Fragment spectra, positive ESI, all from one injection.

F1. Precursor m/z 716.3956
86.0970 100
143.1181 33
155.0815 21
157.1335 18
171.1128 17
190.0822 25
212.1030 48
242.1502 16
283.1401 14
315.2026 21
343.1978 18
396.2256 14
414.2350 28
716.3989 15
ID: By mass alone: 171.1128 C8H15N2O2+, 157.1335 C8H17N2O+, 155.0815 C7H11N2O2+, 143.1181 C7H15N2O+. Formula: undetermined. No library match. Retention time: 3.6 min.

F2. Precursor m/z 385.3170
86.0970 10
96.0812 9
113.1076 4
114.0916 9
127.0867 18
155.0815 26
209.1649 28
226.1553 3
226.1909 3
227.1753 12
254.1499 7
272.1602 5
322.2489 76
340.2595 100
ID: Neutral losses: C2H7N to 340.2595. By mass alone: 155.0815 C7H11N2O2+, 127.0867 C6H11N2O+, 114.0916 C6H12NO+, 96.0812 C6H10N+, 86.0970 C5H12N+. Tentative formulas, best first: C20H41N4O3+ (score 0.43, explains 85%). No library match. Retention time: 3.7 min.

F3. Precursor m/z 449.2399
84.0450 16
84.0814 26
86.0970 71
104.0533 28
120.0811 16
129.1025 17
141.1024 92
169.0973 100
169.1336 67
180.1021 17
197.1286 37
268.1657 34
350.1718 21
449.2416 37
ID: Ion C22H33N4O6+, likely [M+H]+ of C22H32N4O6; structure open. A better scan would help confirm this. Retention time: 3.1 min.
Assigned peaks: 449.2416 precursor | 350.1718 C17H24N3O5+ | 268.1657 C13H22N3O3+ | 197.1286 C10H17N2O2+ | 180.1021 C10H14NO2+ | 169.1336 C9H17N2O+ | 169.0973 C8H13N2O2+ | 141.1024 C7H13N2O+ | 129.1025 C6H13N2O+ | 120.0811 C8H10N+ | 86.0970 C5H12N+ | 84.0814 C5H10N+ | 84.0450 C4H6NO+
Chance of each structure for C22H32N4O6 [M+H]+: CC(C)C(N)C(=O)NC(Cc1ccccc1)C(=O)N1CCCC1C(=O)NC(CO)C(=O)O (in silico), p=0.12 | other, p=0.88

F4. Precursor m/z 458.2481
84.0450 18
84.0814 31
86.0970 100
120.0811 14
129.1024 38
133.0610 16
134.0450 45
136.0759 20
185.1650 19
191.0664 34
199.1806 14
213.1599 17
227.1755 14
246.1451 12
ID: By mass alone: 136.0759 C8H10NO+, 129.1024 C6H13N2O+, 120.0811 C8H10N+. Possible markers: 136.0759 (tyrosine immonium). Formula: undetermined. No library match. Retention time: 3.3 min.

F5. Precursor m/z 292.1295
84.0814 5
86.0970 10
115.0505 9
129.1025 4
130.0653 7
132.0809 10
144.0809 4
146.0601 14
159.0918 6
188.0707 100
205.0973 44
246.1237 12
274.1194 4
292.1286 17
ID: [M+H]+ of C14H17N3O4; probably NC(CO)C(=O)NC(Cc1c[nH]c2ccccc12)C(=O)O or a near isomer. Retention time: 3.0 min.
Assigned peaks: 292.1286 precursor | 246.1237 C13H16N3O2+ | 205.0973 C11H13N2O2+ | 188.0707 C11H10NO2+ | 159.0918 C10H11N2+ | 146.0601 C9H8NO+ | 132.0809 C9H10N+ | 130.0653 C9H8N+ | 129.1025 C6H13N2O+ | 115.0505 C4H7N2O2+ | 86.0970 C5H12N+ | 84.0814 C5H10N+
Chance of each structure for C14H17N3O4 [M+H]+: NC(CO)C(=O)NC(Cc1c[nH]c2ccccc12)C(=O)O, p=0.72 | other, p=0.28

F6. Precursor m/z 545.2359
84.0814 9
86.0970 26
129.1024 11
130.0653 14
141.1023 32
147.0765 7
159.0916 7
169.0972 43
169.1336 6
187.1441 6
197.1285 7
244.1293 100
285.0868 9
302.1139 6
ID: By mass alone: 169.1336 C9H17N2O+, 169.0972 C8H13N2O2+, 159.0916 C10H11N2+, 147.0765 C5H11N2O3+, 141.1023 C7H13N2O+, 130.0653 C9H8N+, 129.1024 C6H13N2O+, 86.0970 C5H12N+. Possible markers: 86.0970 (leucine or isoleucine immonium). Formula: undetermined. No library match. Retention time: 3.4 min.

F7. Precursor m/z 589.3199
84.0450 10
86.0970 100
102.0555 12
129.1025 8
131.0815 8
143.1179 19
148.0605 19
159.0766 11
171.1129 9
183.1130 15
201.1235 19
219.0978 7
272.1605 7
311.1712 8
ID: By mass alone: 171.1129 C8H15N2O2+, 159.0766 C6H11N2O3+, 148.0605 C5H10NO4+, 143.1179 C7H15N2O+, 131.0815 C5H11N2O2+, 129.1025 C6H13N2O+, 102.0555 C4H8NO2+. Formula: undetermined. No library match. Retention time: 3.6 min.

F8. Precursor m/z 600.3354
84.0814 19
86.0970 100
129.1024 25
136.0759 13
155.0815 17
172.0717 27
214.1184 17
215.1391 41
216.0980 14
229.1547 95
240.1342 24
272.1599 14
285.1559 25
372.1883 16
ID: Ion C26H46N7O9+, likely [M+H]+ of C26H45N7O9; structure open. Retention time: 3.9 min.
Assigned peaks: 372.1883 C15H26N5O6+ | 285.1559 C12H21N4O4+ | 272.1599 C12H22N3O4+ | 240.1342 C11H18N3O3+ | 229.1547 C11H21N2O3+ | 216.0980 C8H14N3O4+ | 215.1391 C10H19N2O3+ | 214.1184 C9H16N3O3+ | 172.0717 C6H10N3O3+ | 155.0815 C7H11N2O2+ | 136.0759 C8H10NO+ | 129.1024 C6H13N2O+ | 86.0970 C5H12N+ | 84.0814 C5H10N+

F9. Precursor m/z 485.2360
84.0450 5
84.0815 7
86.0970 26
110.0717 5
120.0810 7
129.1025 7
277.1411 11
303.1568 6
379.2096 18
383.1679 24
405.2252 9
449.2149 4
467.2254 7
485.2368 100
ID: Neutral losses: H2O to 467.2254, 2 H2O to 449.2149. By mass alone: 129.1025 C6H13N2O+, 120.0810 C8H10N+, 110.0717 C5H8N3+. Possible markers: 120.0810 (phenylalanine immonium), 110.0717 (histidine immonium). Formula: undetermined. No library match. Retention time: 4.1 min.

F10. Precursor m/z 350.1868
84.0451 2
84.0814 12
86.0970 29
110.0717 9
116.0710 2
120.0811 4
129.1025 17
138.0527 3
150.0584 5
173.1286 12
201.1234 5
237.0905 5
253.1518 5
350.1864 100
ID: By mass alone: 173.1286 C8H17N2O2+, 129.1025 C6H13N2O+, 120.0811 C8H10N+, 116.0710 C5H10NO2+, 110.0717 C5H8N3+. Possible markers: 110.0717 (histidine immonium). Formula: undetermined. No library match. Retention time: 3.3 min.

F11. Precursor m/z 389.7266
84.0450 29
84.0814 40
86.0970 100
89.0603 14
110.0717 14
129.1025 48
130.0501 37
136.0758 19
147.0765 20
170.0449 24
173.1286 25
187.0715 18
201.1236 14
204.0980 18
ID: By mass alone: 173.1286 C8H17N2O2+, 170.0449 C7H8NO4+, 147.0765 C5H11N2O3+, 136.0758 C8H10NO+, 130.0501 C5H8NO3+, 129.1025 C6H13N2O+, 110.0717 C5H8N3+. Possible markers: 136.0758 (tyrosine immonium). Formula: undetermined. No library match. Retention time: 3.6 min.

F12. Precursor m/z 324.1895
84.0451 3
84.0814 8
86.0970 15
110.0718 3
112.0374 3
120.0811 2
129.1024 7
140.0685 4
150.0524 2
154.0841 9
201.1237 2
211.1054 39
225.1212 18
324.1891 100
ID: Ion C14H27N3NaO4+, likely [M+Na]+ of C14H27N3O4; structure open. Retention time: 3.3 min.
Assigned peaks: 324.1891 precursor | 225.1212 C9H18N2NaO3+ | 211.1054 C8H16N2NaO3+ | 201.1237 C9H17N2O3+ | 154.0841 C6H13NNaO2+ | 150.0524 C6H9NNaO2+ | 140.0685 C5H11NNaO2+ | 129.1024 C6H13N2O+ | 120.0811 C8H10N+ | 112.0374 C3H7NNaO2+ | 110.0718 C5H8N3+ | 86.0970 C5H12N+ | 84.0814 C5H10N+ | 84.0451 C4H6NO+

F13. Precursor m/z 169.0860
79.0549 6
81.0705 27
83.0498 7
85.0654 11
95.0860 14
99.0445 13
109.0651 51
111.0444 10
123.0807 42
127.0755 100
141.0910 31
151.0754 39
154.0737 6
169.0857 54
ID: Ion C9H13O3+, likely [M+H]+ of C9H12O3; structure open. A better scan would help confirm this. Retention time: 3.1 min.
Assigned peaks: 169.0857 precursor | 151.0754 C9H11O2+ | 141.0910 C8H13O2+ | 127.0755 C7H11O2+ | 123.0807 C8H11O+ | 111.0444 C6H7O2+ | 109.0651 C7H9O+ | 99.0445 C5H7O2+ | 95.0860 C7H11+ | 85.0654 C5H9O+ | 83.0498 C5H7O+ | 81.0705 C6H9+ | 79.0549 C6H7+
Chance of each structure for C9H12O3 [M+H]+: 3-methyl-4,7-dioxooct-2-enal, CC(=O)CCC(=O)C(C)=CC=O, p=0.05 | 3-acetyl-4-methylhex-3-ene-2,5-dione, CC(=O)C(C)=C(C(C)=O)C(C)=O, p=0.04 | 4-acetylhept-3-ene-2,6-dione, CC(=O)C=C(CC(C)=O)C(C)=O, p=0.03 | CC(=O)C1=C(C)OC2OCCC12, p=0.03 | other, p=0.85

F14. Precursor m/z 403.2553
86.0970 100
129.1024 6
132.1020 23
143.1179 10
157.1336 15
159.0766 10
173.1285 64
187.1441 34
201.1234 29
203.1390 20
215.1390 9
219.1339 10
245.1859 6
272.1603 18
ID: Ion formula probably C18H35N4O6+. Retention time: 4.3 min.
Assigned peaks: 272.1603 C12H22N3O4+ | 245.1859 C12H25N2O3+ | 219.1339 C9H19N2O4+ | 215.1390 C10H19N2O3+ | 203.1390 C9H19N2O3+ | 201.1234 C9H17N2O3+ | 187.1441 C9H19N2O2+ | 173.1285 C8H17N2O2+ | 159.0766 C6H11N2O3+ | 157.1336 C8H17N2O+ | 143.1179 C7H15N2O+ | 132.1020 C6H14NO2+ | 129.1024 C6H13N2O+ | 86.0970 C5H12N+

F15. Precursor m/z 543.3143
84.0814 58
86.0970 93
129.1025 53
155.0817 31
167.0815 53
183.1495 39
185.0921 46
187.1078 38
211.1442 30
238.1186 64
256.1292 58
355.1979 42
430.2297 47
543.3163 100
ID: Ion formula probably C24H43N6O8+. Another ion of the same compound would help confirm this. Retention time: 3.2 min.
Assigned peaks: 543.3163 precursor | 430.2297 C18H32N5O7+ | 355.1979 C16H27N4O5+ | 256.1292 C11H18N3O4+ | 238.1186 C11H16N3O3+ | 211.1442 C11H19N2O2+ | 187.1078 C8H15N2O3+ | 185.0921 C8H13N2O3+ | 183.1495 C10H19N2O+ | 167.0815 C8H11N2O2+ | 155.0817 C7H11N2O2+ | 129.1025 C6H13N2O+ | 86.0970 C5H12N+ | 84.0814 C5H10N+

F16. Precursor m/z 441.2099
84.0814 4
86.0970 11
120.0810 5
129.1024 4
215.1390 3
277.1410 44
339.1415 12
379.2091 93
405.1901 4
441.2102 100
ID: By mass alone: 120.0810 C8H10N+, 86.0970 C5H12N+. Formula: undetermined. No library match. Retention time: 4.3 min.

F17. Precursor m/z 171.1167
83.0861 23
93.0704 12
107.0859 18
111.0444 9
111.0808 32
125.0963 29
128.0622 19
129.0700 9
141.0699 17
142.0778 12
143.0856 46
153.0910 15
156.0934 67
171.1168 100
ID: Ion formula probably C13H15+. Retention time: 4.4 min.
Assigned peaks: 171.1168 precursor | 156.0934 C12H12+• | 143.0856 C11H11+ | 142.0778 C11H10+• | 141.0699 C11H9+ | 129.0700 C10H9+ | 128.0622 C10H8+• | 107.0859 C8H11+ | 93.0704 C7H9+ | 83.0861 C6H11+

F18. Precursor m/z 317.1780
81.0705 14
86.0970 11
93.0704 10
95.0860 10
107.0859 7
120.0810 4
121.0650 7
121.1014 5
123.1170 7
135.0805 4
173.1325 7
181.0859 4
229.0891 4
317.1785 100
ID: By mass alone: 173.1325 C13H17+, 123.1170 C9H15+, 121.1014 C9H13+, 120.0810 C8H10N+, 107.0859 C8H11+, 95.0860 C7H11+, 93.0704 C7H9+, 86.0970 C5H12N+. Possible markers: 120.0810 (phenylalanine immonium), 86.0970 (leucine or isoleucine immonium). Formula: undetermined. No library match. Retention time: 4.3 min.

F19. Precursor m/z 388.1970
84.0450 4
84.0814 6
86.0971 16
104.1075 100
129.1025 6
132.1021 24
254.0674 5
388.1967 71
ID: By mass alone: 132.1021 C6H14NO2+, 129.1025 C6H13N2O+, 104.1075 C5H14NO+. Possible markers: 104.1075 (choline). Tentative formulas, best first: C18H30NO8+ (score 0.31, explains 54%). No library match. Retention time: 3.2 min.

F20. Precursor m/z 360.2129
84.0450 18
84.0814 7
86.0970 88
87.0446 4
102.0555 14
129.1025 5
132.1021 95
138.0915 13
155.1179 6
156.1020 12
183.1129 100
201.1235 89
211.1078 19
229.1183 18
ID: Tentatively Glu-Val-Leu, CC(C)CC(NC(=O)C(NC(=O)C(N)CCC(=O)O)C(C)C)C(=O)O or a related isomer (C16H29N3O6, [M+H]+). Retention time: 3.3 min.
Assigned peaks: 229.1183 C10H17N2O4+ | 211.1078 C10H15N2O3+ | 201.1235 C9H17N2O3+ | 183.1129 C9H15N2O2+ | 156.1020 C8H14NO2+ | 155.1179 C8H15N2O+ | 138.0915 C8H12NO+ | 132.1021 C6H14NO2+ | 129.1025 C6H13N2O+ | 102.0555 C4H8NO2+ | 87.0446 C4H7O2+ | 86.0970 C5H12N+ | 84.0814 C5H10N+ | 84.0450 C4H6NO+
Chance of each structure for C16H29N3O6 [M+H]+: Glu-Val-Leu, CC(C)CC(NC(=O)C(NC(=O)C(N)CCC(=O)O)C(C)C)C(=O)O, p=0.36 | Glu-Val-Ile, CCC(C)C(NC(=O)C(NC(=O)C(N)CCC(=O)O)C(C)C)C(=O)O, p=0.05 | other, p=0.59

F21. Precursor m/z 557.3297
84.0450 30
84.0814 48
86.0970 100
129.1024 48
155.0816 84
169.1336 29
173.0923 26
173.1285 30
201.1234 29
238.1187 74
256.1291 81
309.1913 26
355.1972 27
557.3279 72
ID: Ion formula probably C25H45N6O8+. Retention time: 4.0 min.
Assigned peaks: 557.3279 precursor | 355.1972 C16H27N4O5+ | 309.1913 C14H29O7+ | 256.1291 C11H18N3O4+ | 238.1187 C11H16N3O3+ | 201.1234 C9H17N2O3+ | 173.1285 C8H17N2O2+ | 173.0923 C7H13N2O3+ | 169.1336 C9H17N2O+ | 155.0816 C7H11N2O2+ | 129.1024 C6H13N2O+ | 86.0970 C5H12N+ | 84.0814 C5H10N+ | 84.0450 C4H6NO+

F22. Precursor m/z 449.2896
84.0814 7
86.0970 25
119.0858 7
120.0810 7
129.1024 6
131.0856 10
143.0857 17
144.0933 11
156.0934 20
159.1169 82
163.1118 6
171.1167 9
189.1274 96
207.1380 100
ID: By mass alone: 171.1167 C13H15+, 163.1118 C11H15O+, 159.1169 C12H15+, 143.0857 C11H11+, 131.0856 C10H11+, 129.1024 C6H13N2O+, 120.0810 C8H10N+, 119.0858 C9H11+, 86.0970 C5H12N+. Possible markers: 86.0970 (leucine or isoleucine immonium). Formula: undetermined. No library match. Retention time: 4.4 min.

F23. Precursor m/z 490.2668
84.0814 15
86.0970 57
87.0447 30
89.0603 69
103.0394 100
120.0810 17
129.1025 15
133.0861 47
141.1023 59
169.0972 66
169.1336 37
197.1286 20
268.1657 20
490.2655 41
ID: By mass alone: 169.1336 C9H17N2O+, 169.0972 C8H13N2O2+, 141.1023 C7H13N2O+, 133.0861 C6H13O3+, 129.1025 C6H13N2O+, 120.0810 C8H10N+, 103.0394 C4H7O3+, 89.0603 C4H9O2+, 86.0970 C5H12N+. Possible markers: 133.0861 (polyethylene glycol unit), 120.0810 (phenylalanine immonium), 89.0603 (polyethylene glycol unit). Formula: undetermined. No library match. Retention time: 4.2 min.

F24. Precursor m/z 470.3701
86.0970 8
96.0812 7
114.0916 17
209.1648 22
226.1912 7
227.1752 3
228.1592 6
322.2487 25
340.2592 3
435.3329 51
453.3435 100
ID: [M+NH4]+ of C24H44N4O4; best candidate, uncertain: O=C1CCCCCNC(=O)CCCCCNC(=O)CCCCCNC(=O)CCCCCN1. Retention time: 4.4 min.
Assigned peaks: 453.3435 C24H45N4O4+ | 435.3329 C24H43N4O3+ | 322.2487 C18H32N3O2+ | 228.1592 C12H22NO3+ | 226.1912 C12H24N3O+ | 209.1648 C12H21N2O+ | 114.0916 C6H12NO+ | 96.0812 C6H10N+ | 86.0970 C5H12N+
Chance of each structure for C24H44N4O4 [M+NH4]+: O=C1CCCCCNC(=O)CCCCCNC(=O)CCCCCNC(=O)CCCCCN1, p=0.63 | other, p=0.37

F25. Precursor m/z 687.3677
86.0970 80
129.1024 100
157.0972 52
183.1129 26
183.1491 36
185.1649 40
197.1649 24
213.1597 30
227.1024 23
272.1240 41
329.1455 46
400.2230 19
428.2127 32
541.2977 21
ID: By mass alone: 157.0972 C7H13N2O2+, 129.1024 C6H13N2O+, 86.0970 C5H12N+. Possible markers: 86.0970 (leucine or isoleucine immonium). Formula: undetermined. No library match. Retention time: 4.1 min.

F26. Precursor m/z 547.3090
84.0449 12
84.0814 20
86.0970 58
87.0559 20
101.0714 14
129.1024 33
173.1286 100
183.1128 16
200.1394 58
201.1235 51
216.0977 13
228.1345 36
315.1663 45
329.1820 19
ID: By mass alone: 173.1286 C8H17N2O2+, 129.1024 C6H13N2O+, 101.0714 C4H9N2O+, 87.0559 C3H7N2O+, 84.0449 C4H6NO+. Formula: undetermined. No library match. Retention time: 3.2 min.

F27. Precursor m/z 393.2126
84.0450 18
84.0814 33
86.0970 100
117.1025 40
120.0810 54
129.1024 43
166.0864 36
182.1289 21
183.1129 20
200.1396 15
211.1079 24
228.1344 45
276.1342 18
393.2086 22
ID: Tentatively Val-Gln-Phe, CC(C)C(N)C(=O)NC(CCC(N)=O)C(=O)NC(Cc1ccccc1)C(=O)O or a related isomer (C19H28N4O5, [M+H]+). Retention time: 3.7 min.
Assigned peaks: 276.1342 C14H18N3O3+ | 228.1344 C10H18N3O3+ | 211.1079 C10H15N2O3+ | 200.1396 C9H18N3O2+ | 183.1129 C9H15N2O2+ | 182.1289 C9H16N3O+ | 166.0864 C9H12NO2+ | 129.1024 C6H13N2O+ | 120.0810 C8H10N+ | 117.1025 C5H13N2O+ | 86.0970 C5H12N+ | 84.0814 C5H10N+ | 84.0450 C4H6NO+
Chance of each structure for C19H28N4O5 [M+H]+: Val-Gln-Phe, CC(C)C(N)C(=O)NC(CCC(N)=O)C(=O)NC(Cc1ccccc1)C(=O)O, p=0.37 | other, p=0.63

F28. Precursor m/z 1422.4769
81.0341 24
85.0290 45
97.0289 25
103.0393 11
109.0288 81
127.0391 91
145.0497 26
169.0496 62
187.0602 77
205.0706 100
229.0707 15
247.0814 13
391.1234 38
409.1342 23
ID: By mass alone: 169.0496 C8H9O4+, 145.0497 C6H9O4+, 127.0391 C6H7O3+, 109.0288 C6H5O2+, 103.0393 C4H7O3+, 97.0289 C5H5O2+, 85.0290 C4H5O2+. Formula: undetermined. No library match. Retention time: 4.3 min.

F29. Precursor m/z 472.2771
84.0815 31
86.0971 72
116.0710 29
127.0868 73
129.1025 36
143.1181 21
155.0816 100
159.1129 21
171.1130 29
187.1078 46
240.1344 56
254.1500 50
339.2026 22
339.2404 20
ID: Ion C21H38N5O7+, likely [M+H]+ of C21H37N5O7; structure open. A better scan would help confirm this. Retention time: 3.0 min.
Assigned peaks: 339.2404 C17H31N4O3+ | 339.2026 C16H27N4O4+ | 254.1500 C12H20N3O3+ | 240.1344 C11H18N3O3+ | 187.1078 C8H15N2O3+ | 171.1130 C8H15N2O2+ | 159.1129 C7H15N2O2+ | 155.0816 C7H11N2O2+ | 143.1181 C7H15N2O+ | 129.1025 C6H13N2O+ | 127.0868 C6H11N2O+ | 116.0710 C5H10NO2+ | 86.0971 C5H12N+ | 84.0815 C5H10N+

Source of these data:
Organism listed for the study: Lingulodinium
Instrument: Q Exactive
Setting: coastal pier, red tide bloom
Material: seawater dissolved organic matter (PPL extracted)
Method: positive mode
Study: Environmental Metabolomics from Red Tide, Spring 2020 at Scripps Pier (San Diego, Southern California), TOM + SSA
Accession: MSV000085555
